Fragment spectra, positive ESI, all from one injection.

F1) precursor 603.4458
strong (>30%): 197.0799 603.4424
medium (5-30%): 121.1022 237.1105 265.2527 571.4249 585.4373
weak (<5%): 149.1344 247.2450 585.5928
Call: Unassigned. Retention time: 568 s.

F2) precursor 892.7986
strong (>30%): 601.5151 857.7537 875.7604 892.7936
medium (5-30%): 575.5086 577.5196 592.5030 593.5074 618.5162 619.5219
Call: Ion formula C55H106NO7+; adduct and structure open. Retention time: 569 s.

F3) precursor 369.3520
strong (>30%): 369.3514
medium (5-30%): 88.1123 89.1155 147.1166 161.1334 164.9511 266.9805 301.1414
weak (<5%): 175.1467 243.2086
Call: Best ion formula, uncertain: C27H45+. The call may need more than this one scan. Retention time: 615 s.

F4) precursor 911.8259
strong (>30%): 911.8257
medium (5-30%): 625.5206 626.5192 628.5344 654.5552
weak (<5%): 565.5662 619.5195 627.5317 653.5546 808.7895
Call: Best ion formula, uncertain: C59H108NO5+. What was isolated is the M+1 isotope of that ion. Retention time: 654 s.

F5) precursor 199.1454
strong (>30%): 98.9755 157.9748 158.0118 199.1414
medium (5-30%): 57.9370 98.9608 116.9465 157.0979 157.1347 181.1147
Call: Losses from the precursor: C2H2O to 157.1347, C3H6 to 157.0979. Retention time: 702 s.

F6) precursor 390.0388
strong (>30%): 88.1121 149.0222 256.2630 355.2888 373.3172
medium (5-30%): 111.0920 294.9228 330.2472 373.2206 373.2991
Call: Fragments with one fitting formula: 111.0920 C6H11N2+, 88.1121 C5H14N+. Retention time: 709 s.

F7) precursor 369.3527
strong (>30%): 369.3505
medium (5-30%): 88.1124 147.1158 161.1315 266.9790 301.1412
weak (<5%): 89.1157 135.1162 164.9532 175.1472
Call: Ion formula C27H45+; adduct and structure open. Retention time: 718 s.

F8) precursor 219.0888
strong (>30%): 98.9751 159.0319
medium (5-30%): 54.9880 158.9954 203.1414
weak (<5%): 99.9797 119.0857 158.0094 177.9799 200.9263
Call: Reads as metal adduct ion. Retention time: 734 s.

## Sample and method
Species: Mus musculus
Sample: method: QTOF positive mode; material: macrophages; genotype: wild type
Project: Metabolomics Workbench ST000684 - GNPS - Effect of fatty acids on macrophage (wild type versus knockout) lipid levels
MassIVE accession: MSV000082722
